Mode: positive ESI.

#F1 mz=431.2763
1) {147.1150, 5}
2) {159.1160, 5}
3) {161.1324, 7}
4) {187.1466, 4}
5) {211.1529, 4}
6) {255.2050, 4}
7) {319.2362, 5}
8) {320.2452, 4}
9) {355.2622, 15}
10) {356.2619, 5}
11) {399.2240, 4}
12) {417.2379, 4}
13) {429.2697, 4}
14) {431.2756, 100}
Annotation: Tentative composition C24H40NaO5+. Retention 6.2 min.

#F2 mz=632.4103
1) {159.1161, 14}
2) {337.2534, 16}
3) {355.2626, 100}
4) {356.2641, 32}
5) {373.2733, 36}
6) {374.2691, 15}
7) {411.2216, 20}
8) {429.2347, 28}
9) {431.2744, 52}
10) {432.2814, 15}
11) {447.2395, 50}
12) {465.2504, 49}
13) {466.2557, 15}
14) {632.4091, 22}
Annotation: Low-mass fragments fit 159.1161 C12H15+. Retention 6.2 min.

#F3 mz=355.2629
1) {143.0847, 98} C11H11+
2) {145.1001, 90} C11H13+
3) {157.1002, 76} C12H13+
4) {169.1002, 52} C13H13+
5) {183.1153, 55} C14H15+
6) {185.1324, 85} C14H17+
7) {199.1475, 59} C15H19+
8) {209.1322, 91} C16H17+
9) {227.1422, 48} C16H19O+
10) {235.1465, 100}
11) {245.1524, 77} C16H21O2+
12) {253.1567, 52} C18H21O+
13) {297.1843, 50} C20H25O2+ loss of C4H10
14) {317.2266, 52}
Annotation: Composition C24H35O2+; not identified further. Confidence 0.92. Retention 6.3 min.
Candidates for C24H38O4 [M+H-2H2O]+, with the chance of each: Apocholic acid, CC(CCC(=O)O)C1CCC2=C3CCC4CC(O)CCC4(C)C3CC(O)C21C (0.09); 3a,7k-chenodeoxy-cholic-acid, CC(CCC(=O)O)C1CCC2C3C(=O)CC4CC(O)CCC4(C)C3CCC12C (0.06); other (0.85)

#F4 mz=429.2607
1) {157.1024, 4}
2) {159.1151, 5} C12H15+
3) {215.1429, 3} C15H19O+
4) {335.2388, 6}
5) {353.2451, 10}
6) {354.2510, 3}
7) {355.2611, 4}
8) {371.2546, 5}
9) {372.2645, 5}
10) {409.2014, 3}
11) {411.2233, 3}
12) {415.2216, 3}
13) {427.2160, 14}
14) {429.2603, 100} C24H38NaO5+ precursor
Annotation: Composition C24H38NaO5+; not identified further. Confidence 0.95. Retention 6.4 min.

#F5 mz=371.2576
1) {119.0843, 43} C9H11+
2) {133.1001, 40} C10H13+
3) {135.1153, 48} C10H15+
4) {145.0997, 51} C11H13+
5) {147.1163, 58} C11H15+
6) {159.1153, 75} C12H15+
7) {161.1309, 46} C12H17+
8) {173.1312, 45} C13H17+
9) {175.1480, 41} C13H19+
10) {197.1331, 47} C15H17+
11) {199.1461, 38} C15H19+
12) {335.2344, 49} C24H31O+ loss of 2 H2O
13) {353.2470, 67} C24H33O2+ loss of H2O
14) {355.2607, 100}
Annotation: Composition C24H35O3+; not identified further. Likely class: Steroids and steroid derivatives. Possibly formed in the source. Confidence 1.00. Retention 6.4 min.

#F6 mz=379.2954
1) {147.0796, 45} C10H11O+
2) {151.0741, 26} C9H11O2+
3) {161.0948, 24} C11H13O+
4) {163.0749, 35} C10H11O2+
5) {175.0742, 37} C11H11O2+
6) {175.1114, 28} C12H15O+
7) {189.0904, 19} C12H13O2+
8) {227.1789, 19}
9) {245.1885, 40} C17H25O+
10) {273.1834, 48}
11) {344.2570, 93} C22H34NO2+ loss of H2O + NH3
12) {345.2599, 19}
13) {361.2849, 100} C22H37N2O2+ loss of H2O
14) {362.2855, 18}
Annotation: C22H39N2O3+; most likely C22H38N2O3 as [M+H]+. No structure assigned. Confidence 0.77. Retention 6.4 min.

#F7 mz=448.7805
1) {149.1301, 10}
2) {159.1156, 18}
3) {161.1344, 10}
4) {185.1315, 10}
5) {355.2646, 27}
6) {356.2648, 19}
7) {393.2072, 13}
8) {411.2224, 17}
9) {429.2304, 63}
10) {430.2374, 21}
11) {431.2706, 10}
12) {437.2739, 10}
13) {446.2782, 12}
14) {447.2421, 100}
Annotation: No confident match or formula. Retention 6.5 min.

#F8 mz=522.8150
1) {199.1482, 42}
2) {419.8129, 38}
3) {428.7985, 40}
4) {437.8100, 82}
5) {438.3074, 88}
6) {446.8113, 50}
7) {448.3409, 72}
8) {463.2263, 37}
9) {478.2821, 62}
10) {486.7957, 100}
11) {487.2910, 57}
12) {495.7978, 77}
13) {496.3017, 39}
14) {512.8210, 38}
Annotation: Neutral losses: 2 H2O to 486.7957. Retention 6.6 min.

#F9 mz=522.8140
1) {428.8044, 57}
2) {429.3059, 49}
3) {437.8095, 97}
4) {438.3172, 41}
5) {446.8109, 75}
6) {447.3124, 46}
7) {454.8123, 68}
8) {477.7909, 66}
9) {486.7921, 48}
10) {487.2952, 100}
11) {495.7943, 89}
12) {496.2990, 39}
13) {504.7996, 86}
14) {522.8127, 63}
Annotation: Neutral losses: 2 H2O to 486.7921, CH3NO to 477.7909. Retention 6.6 min.

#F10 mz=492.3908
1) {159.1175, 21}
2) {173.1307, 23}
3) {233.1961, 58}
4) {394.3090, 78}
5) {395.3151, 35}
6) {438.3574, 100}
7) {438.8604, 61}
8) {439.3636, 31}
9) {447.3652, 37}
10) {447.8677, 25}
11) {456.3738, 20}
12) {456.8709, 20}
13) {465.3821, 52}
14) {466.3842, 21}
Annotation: Neutral losses: 3 H2O to 438.3574. Retention 6.6 min.

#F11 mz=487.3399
1) {131.0824, 43}
2) {145.0997, 56} C11H13+
3) {147.1163, 54} C11H15+
4) {149.0956, 44} C10H13O+
5) {159.1156, 64} C12H15+
6) {161.1315, 41} C12H17+
7) {173.1312, 62} C13H17+
8) {175.1474, 100} C13H19+
9) {185.1321, 47} C14H17+
10) {187.1472, 96} C14H19+
11) {189.1621, 53} C14H21+
12) {199.1461, 68} C15H19+
13) {201.1603, 43}
14) {215.1784, 54} C16H23+
Annotation: C30H47O5+; most likely C30H46O5 as [M+H]+. No structure assigned. Confidence 0.82. Retention 6.7 min.

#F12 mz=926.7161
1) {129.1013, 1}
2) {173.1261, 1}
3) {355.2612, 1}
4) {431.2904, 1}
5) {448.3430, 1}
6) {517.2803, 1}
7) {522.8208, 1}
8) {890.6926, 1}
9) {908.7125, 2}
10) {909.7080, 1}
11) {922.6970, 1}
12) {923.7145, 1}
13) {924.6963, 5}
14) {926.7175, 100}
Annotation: Neutral losses: 2 H2O to 890.6926. Retention 6.7 min.

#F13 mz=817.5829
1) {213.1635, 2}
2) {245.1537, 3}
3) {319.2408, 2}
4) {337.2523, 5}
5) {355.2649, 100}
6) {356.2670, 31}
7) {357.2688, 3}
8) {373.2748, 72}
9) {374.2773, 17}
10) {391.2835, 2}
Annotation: Composition C48H81O10+; not identified further. Retention 6.8 min.

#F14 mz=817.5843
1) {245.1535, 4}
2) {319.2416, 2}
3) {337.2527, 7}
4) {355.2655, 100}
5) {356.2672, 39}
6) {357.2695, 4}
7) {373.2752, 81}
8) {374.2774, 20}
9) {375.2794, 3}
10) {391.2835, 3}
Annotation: Composition C48H81O10+; not identified further. Retention 6.8 min.

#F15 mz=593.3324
1) {124.0748, 6} C7H10NO+
2) {138.0896, 2}
3) {180.1016, 100} C10H14NO2+
4) {181.1035, 11}
5) {303.1708, 51}
6) {304.1714, 10}
7) {343.1643, 12} C19H23N2O4+
8) {344.1736, 13} C22H22N3O+
9) {345.1756, 3}
10) {468.2469, 10} C26H34N3O5+
11) {469.2502, 3}
Annotation: Tentatively Urobilinogen, CCC1=C(C)C(Cc2[nH]c(Cc3[nH]c(CC4NC(=O)C(C)=C4CC)c(C)c3CCC(=O)O)c(CCC(=O)O)c2C)NC1=O (C33H44N4O6, [M+H]+). Likely class: Tetrapyrroles and derivatives. Confidence 0.64. Retention 6.9 min.
Candidates for C33H44N4O6 [M+H]+, with the chance of each: Urobilinogen, CCC1=C(C)C(Cc2[nH]c(Cc3[nH]c(CC4NC(=O)C(C)=C4CC)c(C)c3CCC(=O)O)c(CCC(=O)O)c2C)NC1=O (0.64); CCC1=C(C)C(Cc2[nH]c(Cc3[nH]c(CC4NC(=O)C(CC)=C4C)c(C)c3CCC(=O)O)c(CCC(=O)O)c2C)NC1=O (0.06); other (0.30)

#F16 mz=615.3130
1) {146.0556, 9} C4H8N3O3+
2) {190.0816, 5}
3) {202.0828, 52}
4) {203.0857, 6}
5) {281.1614, 10}
6) {313.1529, 100}
7) {314.1532, 23} C22H20NO+
8) {325.1517, 57}
9) {326.1556, 10}
10) {466.2703, 5}
11) {490.2233, 9} C29H32NO6+
12) {491.2296, 6}
13) {508.2322, 6}
14) {615.3105, 40} C33H44N4NaO6+ precursor
Annotation: Tentatively Urobilinogen, CCC1=C(C)C(Cc2[nH]c(Cc3[nH]c(CC4NC(=O)C(C)=C4CC)c(C)c3CCC(=O)O)c(CCC(=O)O)c2C)NC1=O (C33H44N4O6, [M+Na]+). Likely class: Tetrapyrroles and derivatives. Confidence 0.70. Retention 7.0 min.
Candidates for C33H44N4O6 [M+Na]+, with the chance of each: Urobilinogen, CCC1=C(C)C(Cc2[nH]c(Cc3[nH]c(CC4NC(=O)C(C)=C4CC)c(C)c3CCC(=O)O)c(CCC(=O)O)c2C)NC1=O (0.70); CCC1=C(C)C(Cc2[nH]c(Cc3[nH]c(CC4NC(=O)C(CC)=C4C)c(C)c3CCC(=O)O)c(CCC(=O)O)c2C)NC1=O (0.08); other (0.22)

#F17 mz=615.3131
1) {146.0565, 9}
2) {180.1023, 8} C10H14NO2+
3) {190.0829, 7} C9H13NNaO2+
4) {202.0832, 47} C10H13NNaO2+
5) {203.0868, 8}
6) {281.1610, 8}
7) {313.1513, 100}
8) {314.1549, 21}
9) {315.1673, 17}
10) {325.1512, 44}
11) {326.1535, 10}
12) {366.1491, 5}
13) {490.2325, 8}
14) {615.3123, 21} C33H44N4NaO6+ precursor
Annotation: Tentatively Urobilinogen, CCC1=C(C)C(Cc2[nH]c(Cc3[nH]c(CC4NC(=O)C(C)=C4CC)c(C)c3CCC(=O)O)c(CCC(=O)O)c2C)NC1=O (C33H44N4O6, [M+Na]+). Likely class: Tetrapyrroles and derivatives. Confidence 0.56. Retention 7.0 min.
Candidates for C33H44N4O6 [M+Na]+, with the chance of each: Urobilinogen, CCC1=C(C)C(Cc2[nH]c(Cc3[nH]c(CC4NC(=O)C(C)=C4CC)c(C)c3CCC(=O)O)c(CCC(=O)O)c2C)NC1=O (0.56); CCC1=C(C)C(Cc2[nH]c(Cc3[nH]c(CC4NC(=O)C(CC)=C4C)c(C)c3CCC(=O)O)c(CCC(=O)O)c2C)NC1=O (0.16); other (0.28)

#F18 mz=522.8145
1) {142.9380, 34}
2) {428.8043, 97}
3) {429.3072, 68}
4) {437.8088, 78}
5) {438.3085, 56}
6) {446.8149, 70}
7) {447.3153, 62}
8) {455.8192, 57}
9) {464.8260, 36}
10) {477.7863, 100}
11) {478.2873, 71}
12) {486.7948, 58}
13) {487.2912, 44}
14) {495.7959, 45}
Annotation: Likely inorganic or metal-containing ion. Confidence 0.80. Retention 7.1 min.

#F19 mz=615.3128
1) {148.0724, 12} C7H11NNaO+
2) {161.1333, 5}
3) {202.0826, 51}
4) {203.0873, 18}
5) {203.1804, 5}
6) {313.1514, 100}
7) {314.1570, 16}
8) {315.1681, 27}
9) {325.1519, 53}
10) {326.1527, 8}
11) {327.1667, 7}
12) {357.2755, 6}
13) {367.1530, 5}
14) {615.3157, 17} C33H44N4NaO6+ precursor
Annotation: Tentatively Urobilinogen, CCC1=C(C)C(Cc2[nH]c(Cc3[nH]c(CC4NC(=O)C(C)=C4CC)c(C)c3CCC(=O)O)c(CCC(=O)O)c2C)NC1=O (C33H44N4O6, [M+Na]+). Likely class: Tetrapyrroles and derivatives. Confidence 0.54. Retention 7.1 min.
Candidates for C33H44N4O6 [M+Na]+, with the chance of each: Urobilinogen, CCC1=C(C)C(Cc2[nH]c(Cc3[nH]c(CC4NC(=O)C(C)=C4CC)c(C)c3CCC(=O)O)c(CCC(=O)O)c2C)NC1=O (0.54); CCC1=C(C)C(Cc2[nH]c(Cc3[nH]c(CC4NC(=O)C(CC)=C4C)c(C)c3CCC(=O)O)c(CCC(=O)O)c2C)NC1=O (0.16); other (0.30)

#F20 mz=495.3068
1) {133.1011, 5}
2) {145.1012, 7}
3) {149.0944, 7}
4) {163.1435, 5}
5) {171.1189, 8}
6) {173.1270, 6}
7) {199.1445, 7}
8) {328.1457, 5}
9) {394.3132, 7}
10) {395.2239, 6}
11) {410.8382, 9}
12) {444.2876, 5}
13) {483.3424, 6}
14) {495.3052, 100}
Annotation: Composition C29H44NaO5+; not identified further. This ion alone may not settle the call. Retention 7.2 min.

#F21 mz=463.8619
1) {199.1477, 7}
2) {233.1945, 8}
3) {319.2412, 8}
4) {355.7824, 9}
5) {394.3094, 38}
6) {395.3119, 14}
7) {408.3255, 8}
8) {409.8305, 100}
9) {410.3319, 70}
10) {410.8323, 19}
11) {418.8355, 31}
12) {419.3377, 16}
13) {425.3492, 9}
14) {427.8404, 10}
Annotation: Neutral losses: 2 H2O to 427.8404, 3 H2O to 409.8305. Retention 7.2 min.

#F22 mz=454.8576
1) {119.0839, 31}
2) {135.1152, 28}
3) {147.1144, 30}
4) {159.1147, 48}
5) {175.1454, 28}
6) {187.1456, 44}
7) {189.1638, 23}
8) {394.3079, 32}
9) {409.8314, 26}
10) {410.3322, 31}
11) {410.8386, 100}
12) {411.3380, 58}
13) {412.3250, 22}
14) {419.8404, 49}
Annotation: No annotation. Retention 7.3 min.

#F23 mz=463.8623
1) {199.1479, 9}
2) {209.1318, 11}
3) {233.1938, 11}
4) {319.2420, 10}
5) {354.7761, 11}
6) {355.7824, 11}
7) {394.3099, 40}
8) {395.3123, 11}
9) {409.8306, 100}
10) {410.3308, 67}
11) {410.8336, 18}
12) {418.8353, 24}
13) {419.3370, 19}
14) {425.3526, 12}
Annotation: Neutral losses: 3 H2O to 409.8306. Retention 7.3 min.

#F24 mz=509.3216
1) {109.0993, 5}
2) {119.0838, 5}
3) {121.0997, 5} C9H13+
4) {149.1337, 6}
5) {159.1161, 6} C12H15+
6) {161.1309, 6} C12H17+
7) {173.1354, 8}
8) {275.1605, 7} C15H24NaO3+
9) {315.1941, 5}
10) {357.2786, 7} C24H37O2+
11) {439.3172, 7}
12) {451.3194, 8}
13) {469.3269, 8}
14) {509.3201, 100} C30H46NaO5+ precursor
Annotation: Tentative composition C30H46NaO5+. Confidence 0.59. Retention 7.4 min.

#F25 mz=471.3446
1) {105.0688, 51} C8H9+
2) {119.0848, 68} C9H11+
3) {133.0990, 47}
4) {145.0991, 87}
5) {147.1169, 100} C11H15+
6) {159.1163, 57} C12H15+
7) {161.1292, 92}
8) {173.1310, 82} C13H17+
9) {175.1476, 95} C13H19+
10) {187.1473, 61} C14H19+
11) {189.1621, 48} C14H21+
12) {203.1752, 57}
13) {205.1568, 71} C14H21O+
14) {275.1630, 53} C17H23O3+
Annotation: C30H47O4+; most likely C30H46O4 as [M+H]+. No structure assigned. Likely class: Prenol lipids. Confidence 0.90. Retention 7.5 min.

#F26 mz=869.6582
1) {208.1006, 24}
2) {408.3274, 29}
3) {425.3479, 33}
4) {443.3584, 31}
5) {479.3815, 29} C28H51N2O4+
6) {779.6087, 34}
7) {797.6196, 58}
8) {798.6240, 26}
9) {815.6219, 69} C52H83N2O5+ loss of 3 H2O
10) {816.6304, 53} C49H86NO8+ loss of C3H3N
11) {833.6348, 81} C52H85N2O6+ loss of 2 H2O
12) {834.6440, 29} C52H86N2O6+•
13) {851.6551, 42}
14) {869.6560, 100} C52H89N2O8+ precursor
Annotation: Tentative composition C52H89N2O8+. This scan alone may not settle the call. Confidence 0.72. Retention 7.6 min.
Candidates for C52H88N2O8 [M+H]+, with the chance of each: CC(CCC(=O)NCCCN(C)C(=O)CCC(C)C1CCC2C3C(O)CC4CC(O)CCC4(C)C3CC(O)C12C)C1CCC2C3C(O)CC4CC(O)CCC4(C)C3CC(O)C12C (0.31); other (0.69)

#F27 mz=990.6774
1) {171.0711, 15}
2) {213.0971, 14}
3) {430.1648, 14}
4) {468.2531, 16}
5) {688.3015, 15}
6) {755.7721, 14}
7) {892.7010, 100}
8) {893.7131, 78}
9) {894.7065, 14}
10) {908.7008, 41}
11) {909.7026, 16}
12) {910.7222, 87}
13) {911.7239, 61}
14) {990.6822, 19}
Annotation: Neutral losses: SO3 to 910.7222, H3PO4 to 892.7010. Retention 7.6 min.

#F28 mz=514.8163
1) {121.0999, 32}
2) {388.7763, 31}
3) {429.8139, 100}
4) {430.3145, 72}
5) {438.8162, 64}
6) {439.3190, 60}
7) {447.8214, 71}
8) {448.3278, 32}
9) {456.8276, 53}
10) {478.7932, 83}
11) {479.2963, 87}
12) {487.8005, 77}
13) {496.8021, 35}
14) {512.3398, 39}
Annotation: Neutral losses: H2O to 496.8021, 2 H2O to 478.7932. Retention 7.7 min.

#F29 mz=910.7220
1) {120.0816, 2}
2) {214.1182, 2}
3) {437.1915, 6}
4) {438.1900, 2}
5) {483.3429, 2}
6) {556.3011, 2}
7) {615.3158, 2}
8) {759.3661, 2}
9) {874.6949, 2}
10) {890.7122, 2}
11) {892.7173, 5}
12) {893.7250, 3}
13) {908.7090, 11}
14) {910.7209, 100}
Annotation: Neutral losses: HF to 890.7122, 2 H2O to 874.6949. Retention 7.8 min.

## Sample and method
Species: Mus musculus
Instrument: maXis
Preparation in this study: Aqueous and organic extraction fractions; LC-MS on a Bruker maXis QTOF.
Material: stool
Extract: aqueous
Title: Mouse dataset
